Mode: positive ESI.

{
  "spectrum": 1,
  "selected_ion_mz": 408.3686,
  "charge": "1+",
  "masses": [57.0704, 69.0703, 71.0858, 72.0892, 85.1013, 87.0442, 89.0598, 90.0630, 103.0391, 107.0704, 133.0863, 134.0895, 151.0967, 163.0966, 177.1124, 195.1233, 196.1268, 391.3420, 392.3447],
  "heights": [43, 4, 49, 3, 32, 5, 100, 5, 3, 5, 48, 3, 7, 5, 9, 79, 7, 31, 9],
  "label": ["C4H9+", "C5H9+", "C5H11+", "", "C6H13+", "C4H7O2+", "", "", "", "C4H11O3+", "", "", "C6H15O4+", "C7H15O4+", "", "C8H19O5+", "", "C22H47O5+ (NH3 lost)", ""]
}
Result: Tentatively 2-[2-[2-(2-tetradecoxyethoxy)ethoxy]ethoxy]ethanol, CCCCCCCCCCCCCCOCCOCCOCCOCCO or a related isomer (C22H46O5, [M+NH4]+). (p = 0.69). It comes off at 385 s.
Candidates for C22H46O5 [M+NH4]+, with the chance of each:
2-[2-[2-(2-tetradecoxyethoxy)ethoxy]ethoxy]ethanol, CCCCCCCCCCCCCCOCCOCCOCCOCCO 0.69
none of these 0.31

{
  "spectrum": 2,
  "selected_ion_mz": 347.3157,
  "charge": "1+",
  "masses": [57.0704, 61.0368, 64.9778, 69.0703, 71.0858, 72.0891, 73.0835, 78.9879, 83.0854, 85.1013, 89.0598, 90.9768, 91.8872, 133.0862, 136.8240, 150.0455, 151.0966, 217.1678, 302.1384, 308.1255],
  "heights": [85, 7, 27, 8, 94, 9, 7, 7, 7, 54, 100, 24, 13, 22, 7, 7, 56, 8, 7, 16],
  "label": ["C4H9+", "", "", "C5H9+", "C5H11+", "", "", "", "C6H11+", "C6H13+", "", "", "", "", "", "", "C6H15O4+ (C14H28 lost)", "", "", ""]
}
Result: Tentatively 2-[2-(2-tetradecoxyethoxy)ethoxy]ethanol, CCCCCCCCCCCCCCOCCOCCOCCO or a related isomer (C20H42O4, [M+H]+). (p = 0.69). It comes off at 379 s.
Candidates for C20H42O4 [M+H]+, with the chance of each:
2-[2-(2-tetradecoxyethoxy)ethoxy]ethanol, CCCCCCCCCCCCCCOCCOCCOCCO 0.69
none of these 0.31

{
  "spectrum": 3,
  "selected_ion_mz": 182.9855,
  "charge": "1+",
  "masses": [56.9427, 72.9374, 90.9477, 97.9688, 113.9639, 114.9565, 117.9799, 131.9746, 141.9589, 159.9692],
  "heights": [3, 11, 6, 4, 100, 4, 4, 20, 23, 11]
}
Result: Likely inorganic or metal-containing ion. (p = 0.80). It comes off at 379 s.

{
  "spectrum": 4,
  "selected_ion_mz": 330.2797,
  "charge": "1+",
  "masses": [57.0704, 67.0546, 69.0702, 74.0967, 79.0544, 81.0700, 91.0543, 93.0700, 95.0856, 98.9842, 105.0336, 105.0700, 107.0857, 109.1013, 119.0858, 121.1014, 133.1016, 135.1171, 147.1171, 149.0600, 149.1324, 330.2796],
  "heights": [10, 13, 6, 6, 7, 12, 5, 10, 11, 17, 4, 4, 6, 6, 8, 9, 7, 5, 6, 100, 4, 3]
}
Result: Small ions: 147.1171 C11H15+, 135.1171 C10H15+, 133.1016 C10H13+, 121.1014 C9H13+, 119.0858 C9H11+, 109.1013 C8H13+, 107.0857 C8H11+, 95.0856 C7H11+, 93.0700 C7H9+, 91.0543 C7H7+, 81.0700 C6H9+, 79.0544 C6H7+, 74.0967 C4H12N+, 69.0702 C5H9+, 67.0546 C5H7+, 57.0704 C4H9+. It comes off at 385 s.

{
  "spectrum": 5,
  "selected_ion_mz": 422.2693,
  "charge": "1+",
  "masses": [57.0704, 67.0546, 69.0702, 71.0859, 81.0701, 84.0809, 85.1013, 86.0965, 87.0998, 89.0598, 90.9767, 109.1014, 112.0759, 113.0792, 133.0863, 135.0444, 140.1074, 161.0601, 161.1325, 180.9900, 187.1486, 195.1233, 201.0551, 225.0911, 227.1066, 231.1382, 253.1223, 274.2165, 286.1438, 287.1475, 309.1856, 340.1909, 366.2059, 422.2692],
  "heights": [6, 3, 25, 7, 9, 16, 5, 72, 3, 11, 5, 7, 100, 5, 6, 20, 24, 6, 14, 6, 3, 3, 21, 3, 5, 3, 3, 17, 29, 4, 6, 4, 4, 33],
  "label": ["C4H9+", "", "C5H9+", "C5H11+", "C6H9+", "C5H10N+", "C6H13+", "C5H12N+", "", "", "", "C8H13+", "C6H10NO+", "", "", "C8H7O2+", "C8H14NO+", "C10H9O2+", "C12H17+", "", "", "", "C12H9O3+", "", "C15H15O2+ (C12H21NO lost)", "", "", "C18H28NO+ (C9H8O2 lost)", "C17H20NO3+ (C10H16 lost)", "", "C21H25O2+ (C6H11NO lost)", "", "C23H28NO3+ (C4H8 lost)", "C27H36NO3+ precursor"]
}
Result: Likely formula C27H35NO3 ([M+H]+, ion C27H36NO3+). (p = 0.79). It comes off at 386 s.
Candidates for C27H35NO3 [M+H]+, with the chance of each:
CC(C)=CCCC1=CCC(C=Cc2ccc3c(c2)OCO3)C(C(=O)N2CCCCC2)C1 (in silico) 0.10
none of these 0.90

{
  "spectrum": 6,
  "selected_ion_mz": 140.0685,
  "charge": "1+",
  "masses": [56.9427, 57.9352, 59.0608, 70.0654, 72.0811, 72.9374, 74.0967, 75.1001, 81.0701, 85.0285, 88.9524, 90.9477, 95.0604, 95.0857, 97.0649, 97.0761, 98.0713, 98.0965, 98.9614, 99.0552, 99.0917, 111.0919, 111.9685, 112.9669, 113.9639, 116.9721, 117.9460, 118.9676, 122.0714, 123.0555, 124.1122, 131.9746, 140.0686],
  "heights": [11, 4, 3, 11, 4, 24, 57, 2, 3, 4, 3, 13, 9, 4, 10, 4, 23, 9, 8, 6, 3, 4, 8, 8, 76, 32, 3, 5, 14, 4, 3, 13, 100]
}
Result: Small ions: 99.0552 C4H7N2O+, 98.0713 C4H8N3+, 95.0604 C5H7N2+, 72.0811 C4H10N+, 70.0654 C4H8N+. It comes off at 380 s.

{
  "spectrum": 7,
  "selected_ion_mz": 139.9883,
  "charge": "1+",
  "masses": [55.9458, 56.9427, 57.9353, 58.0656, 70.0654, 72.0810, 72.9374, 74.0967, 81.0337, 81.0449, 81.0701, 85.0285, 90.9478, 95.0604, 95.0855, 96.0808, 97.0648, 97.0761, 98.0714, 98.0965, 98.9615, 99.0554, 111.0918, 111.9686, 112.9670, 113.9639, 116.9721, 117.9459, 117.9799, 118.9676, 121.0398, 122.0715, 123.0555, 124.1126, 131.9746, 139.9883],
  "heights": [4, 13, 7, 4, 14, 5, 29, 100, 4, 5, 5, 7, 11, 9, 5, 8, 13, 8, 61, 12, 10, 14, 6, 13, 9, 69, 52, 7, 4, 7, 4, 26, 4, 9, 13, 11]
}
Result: Likely inorganic or metal-containing ion. This scan alone may not settle the call. (p = 0.78). It comes off at 381 s.

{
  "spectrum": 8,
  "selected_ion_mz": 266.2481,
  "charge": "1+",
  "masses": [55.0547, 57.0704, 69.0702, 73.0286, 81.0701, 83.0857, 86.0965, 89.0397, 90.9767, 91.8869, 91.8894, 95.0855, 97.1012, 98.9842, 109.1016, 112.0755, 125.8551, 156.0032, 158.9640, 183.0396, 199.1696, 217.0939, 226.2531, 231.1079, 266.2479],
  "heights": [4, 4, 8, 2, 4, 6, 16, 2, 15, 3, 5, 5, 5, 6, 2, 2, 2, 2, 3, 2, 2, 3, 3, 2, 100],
  "label": ["C4H7+", "C4H9+", "C5H9+ (C12H23NO lost)", "", "C6H9+ (C11H23NO lost)", "C6H11+ (C11H21NO lost)", "C5H12N+ (C12H20O lost)", "C7H5+ (C10H27NO lost)", "", "", "", "C7H11+ (C10H21NO lost)", "C7H13+ (C10H19NO lost)", "", "C8H13+ (C9H19NO lost)", "C6H10NO+ (C11H22 lost)", "", "", "", "", "", "", "", "", "C17H32NO+ precursor"]
}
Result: Tentative composition C17H32NO+. (p = 0.81). It comes off at 380 s.

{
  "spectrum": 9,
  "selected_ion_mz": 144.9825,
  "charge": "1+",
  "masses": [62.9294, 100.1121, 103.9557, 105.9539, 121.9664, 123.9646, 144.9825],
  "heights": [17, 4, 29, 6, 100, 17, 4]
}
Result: Likely inorganic or metal-containing ion. (p = 0.80). It comes off at 381 s.

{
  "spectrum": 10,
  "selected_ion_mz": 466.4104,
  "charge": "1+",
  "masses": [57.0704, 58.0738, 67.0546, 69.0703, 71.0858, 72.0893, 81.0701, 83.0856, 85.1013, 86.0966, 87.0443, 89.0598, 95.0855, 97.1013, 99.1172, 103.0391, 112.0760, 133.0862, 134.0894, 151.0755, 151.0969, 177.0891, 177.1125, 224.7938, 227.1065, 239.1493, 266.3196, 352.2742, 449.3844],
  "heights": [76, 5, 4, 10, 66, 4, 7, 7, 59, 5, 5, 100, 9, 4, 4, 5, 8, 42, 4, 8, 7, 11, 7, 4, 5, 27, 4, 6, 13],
  "label": ["C4H9+", "", "C5H7+", "C5H9+", "C5H11+", "", "C6H9+", "C6H11+", "C6H13+", "", "C4H7O2+", "", "C7H11+", "C7H13+", "", "C4H7O3+", "", "", "", "C9H11O2+", "C6H15O4+", "", "", "", "", "C10H23O6+", "", "", "C25H53O6+ (NH3 lost)"]
}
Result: Tentatively CCCCCCCCCCCCCCCOCCOCCOCCOCCOCCO or a related isomer (C25H52O6, [M+NH4]+). Likely class: Organooxygen compounds. (p = 0.53). It comes off at 389 s.
Candidates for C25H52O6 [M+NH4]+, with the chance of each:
CCCCCCCCCCCCCCCOCCOCCOCCOCCOCCO 0.53
none of these 0.47

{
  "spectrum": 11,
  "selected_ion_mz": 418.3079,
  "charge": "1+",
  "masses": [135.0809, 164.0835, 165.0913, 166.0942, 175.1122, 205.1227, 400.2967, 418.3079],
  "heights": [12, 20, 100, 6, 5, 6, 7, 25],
  "label": ["C9H11O+", "C8H15KN+", "C10H13O2+", "", "C12H15O+", "", "", "C24H45KNO2+ precursor"]
}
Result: Tentative composition C24H45KNO2+. This ion alone may not settle the call. (p = 0.70). It comes off at 390 s.

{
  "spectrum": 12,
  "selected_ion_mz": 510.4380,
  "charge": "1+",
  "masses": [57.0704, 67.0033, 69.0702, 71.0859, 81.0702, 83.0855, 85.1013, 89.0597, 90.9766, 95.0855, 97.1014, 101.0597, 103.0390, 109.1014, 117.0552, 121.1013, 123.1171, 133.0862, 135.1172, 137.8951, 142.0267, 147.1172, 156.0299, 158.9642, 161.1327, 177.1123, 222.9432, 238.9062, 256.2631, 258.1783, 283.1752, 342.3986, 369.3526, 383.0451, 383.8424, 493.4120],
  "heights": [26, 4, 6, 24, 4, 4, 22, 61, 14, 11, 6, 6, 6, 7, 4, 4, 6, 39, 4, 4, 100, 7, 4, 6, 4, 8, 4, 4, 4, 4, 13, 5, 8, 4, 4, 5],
  "label": ["C4H9+", "", "C5H9+", "C5H11+", "", "", "C6H13+", "", "", "C7H11+", "C7H13+", "C5H9O2+", "C4H7O3+", "C8H13+", "", "", "C9H15+", "", "", "", "", "C11H15+", "", "", "C12H17+", "", "", "", "C16H34NO+", "", "C12H27O7+", "", "", "", "", "C27H57O7+ (NH3 lost)"]
}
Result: Ion formula C27H60NO7+; adduct and structure open. This scan alone may not settle the call. (p = 0.90). It comes off at 391 s.

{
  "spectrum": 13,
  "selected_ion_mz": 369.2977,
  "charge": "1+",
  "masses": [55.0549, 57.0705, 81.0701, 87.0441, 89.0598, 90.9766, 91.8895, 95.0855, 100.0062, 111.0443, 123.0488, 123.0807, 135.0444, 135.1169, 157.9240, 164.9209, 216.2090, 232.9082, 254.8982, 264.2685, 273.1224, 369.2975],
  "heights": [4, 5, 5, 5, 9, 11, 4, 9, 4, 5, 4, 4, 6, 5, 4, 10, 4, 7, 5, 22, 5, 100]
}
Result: Tentative composition C20H42NaO4+. This ion alone may not settle the call. It comes off at 380 s.

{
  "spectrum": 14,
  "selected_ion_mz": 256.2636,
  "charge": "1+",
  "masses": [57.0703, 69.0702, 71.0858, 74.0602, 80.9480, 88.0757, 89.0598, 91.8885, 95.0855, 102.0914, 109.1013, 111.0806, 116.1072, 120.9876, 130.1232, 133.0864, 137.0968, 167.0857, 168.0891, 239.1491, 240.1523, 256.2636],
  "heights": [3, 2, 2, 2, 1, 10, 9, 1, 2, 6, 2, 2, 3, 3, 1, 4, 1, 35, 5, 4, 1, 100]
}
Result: Ion formula C16H34NO+; adduct and structure open. It comes off at 389 s.

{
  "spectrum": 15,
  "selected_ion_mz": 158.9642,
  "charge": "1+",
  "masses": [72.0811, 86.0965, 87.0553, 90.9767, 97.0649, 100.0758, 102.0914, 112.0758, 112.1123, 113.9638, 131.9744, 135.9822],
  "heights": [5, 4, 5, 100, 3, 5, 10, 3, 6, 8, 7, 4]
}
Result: Likely inorganic or metal-containing ion. This scan alone may not settle the call. (p = 0.78). It comes off at 390 s.

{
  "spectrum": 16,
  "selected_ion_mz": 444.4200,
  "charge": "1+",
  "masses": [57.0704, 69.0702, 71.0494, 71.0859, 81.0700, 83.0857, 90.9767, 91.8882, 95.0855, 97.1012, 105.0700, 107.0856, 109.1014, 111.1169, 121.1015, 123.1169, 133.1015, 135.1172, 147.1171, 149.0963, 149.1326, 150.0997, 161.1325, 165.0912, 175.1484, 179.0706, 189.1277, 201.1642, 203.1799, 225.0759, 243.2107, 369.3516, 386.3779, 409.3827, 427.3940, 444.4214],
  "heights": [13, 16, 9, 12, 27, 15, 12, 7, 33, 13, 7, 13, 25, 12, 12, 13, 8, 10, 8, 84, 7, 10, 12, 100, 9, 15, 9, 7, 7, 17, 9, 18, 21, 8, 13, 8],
  "label": ["C4H9+", "C5H9+", "C4H7O+", "C5H11+", "C6H9+", "C6H11+", "", "", "C7H11+", "C7H13+", "C8H9+", "C8H11+", "C8H13+", "C8H15+", "C9H13+", "C9H15+", "C10H13+", "C10H15+", "C11H15+", "C10H13O+", "C11H17+", "", "C12H17+", "", "C13H19+", "", "C13H17O+", "C15H21+", "C15H23+", "", "C18H27+", "C27H45+ (C3H9NO lost)", "C27H48N+ (C3H6O lost)", "C30H49+ (H2O + NH3 lost)", "C30H51O+ (NH3 lost)", "C30H54NO+ precursor"]
}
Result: Tentative composition C30H54NO+. (p = 0.81). It comes off at 387 s.

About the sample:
Source: Homo sapiens
Instrument: Q Exactive
Study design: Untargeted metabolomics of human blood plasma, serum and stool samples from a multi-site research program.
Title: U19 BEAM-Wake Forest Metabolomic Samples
